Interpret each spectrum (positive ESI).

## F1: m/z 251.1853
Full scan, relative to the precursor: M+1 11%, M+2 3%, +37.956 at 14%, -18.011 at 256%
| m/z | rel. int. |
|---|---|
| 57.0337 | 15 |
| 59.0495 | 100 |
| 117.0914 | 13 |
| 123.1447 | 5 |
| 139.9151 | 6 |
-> Tentatively Tetrapropylene glycol, CC(O)COC(C)COC(C)COC(C)CO or a related isomer (C12H26O5, [M+H]+). Likely class: Organooxygen compounds. It comes off at 191 s. Collision energy 35.
Ranked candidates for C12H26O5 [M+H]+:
- 38% Tetrapropylene glycol, CC(O)COC(C)COC(C)COC(C)CO
- 7% CC(O)COCC(C)OC(C)COCC(C)O
- 6% 1-[2-[2-(2-hydroxypropoxy)propoxy]propoxy]propan-2-ol, CC(O)COCC(C)OCC(C)OCC(C)O
- 4% 3-[3-[3-(3-hydroxypropoxy)propoxy]propoxy]propan-1-ol, OCCCOCCCOCCCOCCCO
- 45% something else
Peak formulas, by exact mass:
- 57.0337 C3H5O+
- 59.0495 C3H7O+
- 117.0914 C6H13O2+

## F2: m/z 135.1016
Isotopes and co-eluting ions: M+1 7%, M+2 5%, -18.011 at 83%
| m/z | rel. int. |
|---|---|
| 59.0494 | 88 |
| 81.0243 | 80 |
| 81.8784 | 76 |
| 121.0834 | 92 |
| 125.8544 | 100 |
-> C6H15O3+; most likely C6H14O3 as [M+H]+. No structure assigned. Much of the strong signal is not assigned to this ion. It comes off at 188 s. Collision energy 35.

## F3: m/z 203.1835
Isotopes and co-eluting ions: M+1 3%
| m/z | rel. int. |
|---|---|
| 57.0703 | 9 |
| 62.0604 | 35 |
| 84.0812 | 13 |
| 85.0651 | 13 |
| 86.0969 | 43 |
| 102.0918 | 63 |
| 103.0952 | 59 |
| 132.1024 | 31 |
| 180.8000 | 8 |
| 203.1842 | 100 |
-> The ion is C11H24NO2+. Likely class: Piperidines. What was isolated is the M+1 isotope of that ion. It comes off at 188 s. Collision energy 35.

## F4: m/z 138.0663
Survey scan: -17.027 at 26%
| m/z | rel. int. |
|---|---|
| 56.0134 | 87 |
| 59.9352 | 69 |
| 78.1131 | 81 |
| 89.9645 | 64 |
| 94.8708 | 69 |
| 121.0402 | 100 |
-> Tentatively isoniazid, NNC(=O)c1ccncc1 (C6H7N3O, [M+H]+). Much of the strong signal is not assigned to this ion. It comes off at 188 s. Collision energy 35.

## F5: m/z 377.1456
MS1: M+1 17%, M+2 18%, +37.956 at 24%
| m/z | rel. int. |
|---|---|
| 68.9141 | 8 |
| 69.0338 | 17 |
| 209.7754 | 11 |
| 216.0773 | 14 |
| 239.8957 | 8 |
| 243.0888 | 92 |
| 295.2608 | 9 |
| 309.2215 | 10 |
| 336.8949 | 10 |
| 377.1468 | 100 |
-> Tentatively Riboflavin, Cc1cc2nc3c(=O)[nH]c(=O)nc-3n(CC(O)C(O)C(O)CO)c2cc1C (C17H20N4O6, [M+H]+). Likely class: Pteridines and derivatives. It comes off at 188 s. Collision energy 35.
Ranked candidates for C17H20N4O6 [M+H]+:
- 61% Riboflavin, Cc1cc2nc3c(=O)[nH]c(=O)nc-3n(CC(O)C(O)C(O)CO)c2cc1C
- 12% Cc1ccc2nc3c(=O)[nH]c(=O)nc-3n(CC(O)C(O)C(O)CO)c2c1C
- 8% Cc1ccc2c(nc3c(=O)[nH]c(=O)nc-3n2CC(O)C(O)C(O)CO)c1C
- 19% something else
Peak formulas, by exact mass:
- 69.0338 C4H5O+
- 216.0773 C11H10N3O2+
- 243.0888 C12H11N4O2+
- 377.1468 C17H21N4O6+ (precursor)

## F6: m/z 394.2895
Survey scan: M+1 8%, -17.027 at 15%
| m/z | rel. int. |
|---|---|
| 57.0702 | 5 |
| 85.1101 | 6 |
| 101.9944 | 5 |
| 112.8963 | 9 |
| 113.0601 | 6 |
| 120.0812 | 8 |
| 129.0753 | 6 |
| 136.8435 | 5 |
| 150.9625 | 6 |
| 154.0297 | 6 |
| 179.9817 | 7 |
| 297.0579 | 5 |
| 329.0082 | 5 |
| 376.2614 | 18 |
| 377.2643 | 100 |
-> Tentative composition C21H37N4O3+. What was isolated is the M+1 isotope of that ion. It comes off at 188 s. Collision energy 35.

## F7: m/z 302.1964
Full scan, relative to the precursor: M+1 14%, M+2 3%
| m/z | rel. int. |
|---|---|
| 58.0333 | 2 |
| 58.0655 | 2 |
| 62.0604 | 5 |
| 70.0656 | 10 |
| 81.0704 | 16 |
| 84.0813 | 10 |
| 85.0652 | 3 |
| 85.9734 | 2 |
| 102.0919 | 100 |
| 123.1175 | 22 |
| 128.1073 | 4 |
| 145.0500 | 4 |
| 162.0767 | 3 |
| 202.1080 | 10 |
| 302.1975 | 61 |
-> Tentatively CC1(C)CC(OC(=O)CCC(=O)O)CC(C)(C)N1CCO (C15H27NO5, [M+H]+). It comes off at 190 s. Collision energy 35.
Ranked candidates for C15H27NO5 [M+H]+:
- 63% CC1(C)CC(OC(=O)CCC(=O)O)CC(C)(C)N1CCO
- 5% CC1(C)CC(O)CC(C)(C)N1CCOC(=O)CCC(=O)O
- 4% CCON1C(C)(C)CC(OC(=O)CCC(=O)O)CC1(C)C
- 3% CC(O)N1C(C)(C)CC(OC(=O)CCC(=O)O)CC1(C)C
- 25% something else
Peak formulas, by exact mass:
- 62.0604 C2H8NO+
- 70.0656 C4H8N+
- 81.0704 C6H9+
- 84.0813 C5H10N+
- 102.0919 C5H12NO+
- 123.1175 C9H15+
- 128.1073 C7H14NO+
- 145.0500 C6H9O4+
- 202.1080 C9H16NO4+
- 302.1975 C15H28NO5+ (precursor)

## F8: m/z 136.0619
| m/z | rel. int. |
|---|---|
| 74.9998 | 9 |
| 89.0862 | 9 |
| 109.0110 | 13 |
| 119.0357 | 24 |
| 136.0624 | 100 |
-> The ion is C5H6N5+. It comes off at 189 s. Collision energy 35.

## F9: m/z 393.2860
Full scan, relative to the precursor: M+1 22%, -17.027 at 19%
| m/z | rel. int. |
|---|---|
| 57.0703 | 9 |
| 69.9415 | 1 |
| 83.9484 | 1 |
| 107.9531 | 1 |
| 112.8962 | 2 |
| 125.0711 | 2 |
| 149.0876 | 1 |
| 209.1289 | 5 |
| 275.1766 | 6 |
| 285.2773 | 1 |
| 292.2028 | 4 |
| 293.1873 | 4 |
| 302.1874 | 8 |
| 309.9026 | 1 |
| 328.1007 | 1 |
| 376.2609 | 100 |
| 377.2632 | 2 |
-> Tentatively CC(C)(C)C(=O)Nc1cc(NC(=O)C(C)(C)C)cc(NC(=O)C(C)(C)C)c1 or a related isomer (C21H33N3O3, [M+NH4]+). Likely class: Benzene and substituted derivatives. It comes off at 187 s. Collision energy 35.
Ranked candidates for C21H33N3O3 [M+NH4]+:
- 36% CC(C)(C)C(=O)Nc1cc(NC(=O)C(C)(C)C)cc(NC(=O)C(C)(C)C)c1
- 64% something else
Peak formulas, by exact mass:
- 57.0703 C4H9+
- 209.1289 C11H17N2O2+
- 275.1766 C16H23N2O2+
- 376.2609 C21H34N3O3+

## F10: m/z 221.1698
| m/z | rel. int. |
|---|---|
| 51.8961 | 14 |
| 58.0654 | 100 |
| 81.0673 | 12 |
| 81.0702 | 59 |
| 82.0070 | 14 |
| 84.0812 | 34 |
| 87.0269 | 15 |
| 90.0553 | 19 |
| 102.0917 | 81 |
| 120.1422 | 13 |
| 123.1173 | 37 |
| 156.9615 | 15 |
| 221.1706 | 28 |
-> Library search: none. No confident formula. It comes off at 186 s. Collision energy 35.

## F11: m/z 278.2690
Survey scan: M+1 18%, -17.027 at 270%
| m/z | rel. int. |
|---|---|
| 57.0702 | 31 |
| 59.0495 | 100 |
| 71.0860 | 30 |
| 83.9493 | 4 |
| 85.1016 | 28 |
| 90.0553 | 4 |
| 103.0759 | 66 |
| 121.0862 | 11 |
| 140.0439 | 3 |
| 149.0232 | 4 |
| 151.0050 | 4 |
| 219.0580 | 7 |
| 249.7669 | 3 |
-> Tentatively 1-[2-(2-methoxyethoxy)ethoxy]decane, CCCCCCCCCCOCCOCCOC or a related isomer (C15H32O3, [M+NH4]+). Likely class: Organooxygen compounds. It comes off at 189 s. Collision energy 35.
Ranked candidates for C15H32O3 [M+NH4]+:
- 52% 1-[2-(2-methoxyethoxy)ethoxy]decane, CCCCCCCCCCOCCOCCOC
- 4% 2-(1-decoxypropan-2-yloxy)ethanol, CCCCCCCCCCOCC(C)OCCO
- 44% something else
Peak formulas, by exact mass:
- 57.0702 C4H9+
- 59.0495 C3H7O+
- 71.0860 C5H11+
- 85.1016 C6H13+
- 103.0759 C5H11O2+
- 121.0862 C5H13O3+

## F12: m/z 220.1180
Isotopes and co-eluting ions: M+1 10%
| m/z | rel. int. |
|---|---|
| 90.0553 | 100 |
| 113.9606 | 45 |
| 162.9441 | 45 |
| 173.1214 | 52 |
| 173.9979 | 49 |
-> C9H18NO5+; most likely C9H17NO5 as [M+H]+. No structure assigned. Much of the strong signal is not assigned to this ion. It comes off at 189 s. Collision energy 35.

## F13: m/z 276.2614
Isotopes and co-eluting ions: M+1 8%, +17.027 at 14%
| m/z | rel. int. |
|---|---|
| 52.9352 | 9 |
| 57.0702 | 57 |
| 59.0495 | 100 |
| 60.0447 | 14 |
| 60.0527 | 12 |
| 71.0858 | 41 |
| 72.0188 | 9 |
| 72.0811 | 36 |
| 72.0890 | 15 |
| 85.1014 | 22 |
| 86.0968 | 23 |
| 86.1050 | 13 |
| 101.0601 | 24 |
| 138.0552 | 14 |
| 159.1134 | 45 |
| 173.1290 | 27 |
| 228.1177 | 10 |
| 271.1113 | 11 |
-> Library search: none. No confident formula. It comes off at 191 s. Collision energy 35.

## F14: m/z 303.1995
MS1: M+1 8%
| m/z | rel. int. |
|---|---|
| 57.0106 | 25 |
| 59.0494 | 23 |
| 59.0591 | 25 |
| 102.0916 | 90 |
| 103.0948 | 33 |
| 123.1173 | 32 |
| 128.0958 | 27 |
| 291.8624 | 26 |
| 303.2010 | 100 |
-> C15H28NO5+; most likely C15H27NO5 as [M+H]+. No structure assigned. What was isolated is the M+1 isotope of that ion. It comes off at 191 s. Collision energy 35.

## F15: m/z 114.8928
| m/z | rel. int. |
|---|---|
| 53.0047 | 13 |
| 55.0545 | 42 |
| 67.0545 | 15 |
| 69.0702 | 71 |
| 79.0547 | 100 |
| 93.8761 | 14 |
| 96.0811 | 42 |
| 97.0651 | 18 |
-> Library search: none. No confident formula. It comes off at 186 s. Collision energy 35.

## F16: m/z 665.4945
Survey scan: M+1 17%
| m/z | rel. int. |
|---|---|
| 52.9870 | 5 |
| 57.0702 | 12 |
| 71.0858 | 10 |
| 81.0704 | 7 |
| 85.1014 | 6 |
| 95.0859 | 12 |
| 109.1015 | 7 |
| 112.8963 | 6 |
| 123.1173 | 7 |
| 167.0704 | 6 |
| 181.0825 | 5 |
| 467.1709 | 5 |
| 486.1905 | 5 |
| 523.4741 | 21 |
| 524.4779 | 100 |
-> The ion is C35H71NO8P+. What was isolated is the M+1 isotope of that ion. It comes off at 188 s. Collision energy 35.

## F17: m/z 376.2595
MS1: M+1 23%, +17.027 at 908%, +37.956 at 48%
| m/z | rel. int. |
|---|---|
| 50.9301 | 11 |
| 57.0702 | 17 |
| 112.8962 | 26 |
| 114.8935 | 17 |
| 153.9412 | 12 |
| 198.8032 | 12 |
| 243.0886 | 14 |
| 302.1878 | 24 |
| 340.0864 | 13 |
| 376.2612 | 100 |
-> Tentative composition C21H34N3O3+. This scan alone may not settle the call. It comes off at 190 s. Collision energy 35.

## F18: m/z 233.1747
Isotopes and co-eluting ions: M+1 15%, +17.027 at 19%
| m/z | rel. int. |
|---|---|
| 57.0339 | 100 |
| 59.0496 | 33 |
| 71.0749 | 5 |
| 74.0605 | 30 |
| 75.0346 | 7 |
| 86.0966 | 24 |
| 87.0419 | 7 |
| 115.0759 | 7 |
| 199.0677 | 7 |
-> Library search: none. No confident formula. It comes off at 187 s. Collision energy 35.

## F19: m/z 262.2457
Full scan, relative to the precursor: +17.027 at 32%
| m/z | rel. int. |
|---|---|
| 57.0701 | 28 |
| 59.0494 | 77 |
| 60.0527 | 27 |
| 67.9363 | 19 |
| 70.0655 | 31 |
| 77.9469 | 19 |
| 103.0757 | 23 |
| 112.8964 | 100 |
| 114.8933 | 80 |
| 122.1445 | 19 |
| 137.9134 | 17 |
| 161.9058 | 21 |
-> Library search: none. No confident formula. It comes off at 188 s. Collision energy 35.

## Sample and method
Organism: Vibrio cholerae
Instrument: Thermo Fusion Orbitrap
Study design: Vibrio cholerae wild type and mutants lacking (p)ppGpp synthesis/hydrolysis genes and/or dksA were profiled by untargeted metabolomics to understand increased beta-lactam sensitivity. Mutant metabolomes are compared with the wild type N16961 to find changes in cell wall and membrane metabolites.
Strain: N16961 background
Method: hilic pos
Material: bacterial cells
Sample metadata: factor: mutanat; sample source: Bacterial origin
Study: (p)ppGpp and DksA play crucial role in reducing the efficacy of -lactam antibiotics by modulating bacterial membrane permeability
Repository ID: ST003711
